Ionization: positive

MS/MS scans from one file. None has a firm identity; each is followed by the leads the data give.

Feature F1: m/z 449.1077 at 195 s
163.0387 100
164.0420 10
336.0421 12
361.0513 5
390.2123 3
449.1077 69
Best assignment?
Best ion formula, uncertain: C21H21O11+. Confidence 0.74.
Peak formulas, by exact mass: m/z 449.1077 precursor; m/z 163.0387 C9H7O3+

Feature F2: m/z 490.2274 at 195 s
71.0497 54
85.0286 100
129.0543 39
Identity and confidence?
Likely formula C22H32O11 ([M+NH4]+, ion C22H36NO11+). Confidence 0.98.
Peak formulas, by exact mass: m/z 129.0543 C6H9O3+; m/z 85.0286 C4H5O2+; m/z 71.0497 C4H7O+
Structure candidates for C22H32O11 [M+NH4]+, most likely first: Eugenol rutinoside, C=CCc1ccc(OC2OC(COC3OC(C)C(O)C(O)C3O)C(O)C(O)C2O)c(OC)c1, p=0.21; not listed, p=0.79

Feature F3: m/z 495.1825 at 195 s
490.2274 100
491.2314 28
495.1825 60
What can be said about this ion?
Ion formula C22H32NaO11+; adduct and structure open. Another ion of the same compound would help confirm this. Much of the strong signal is not assigned to this ion.
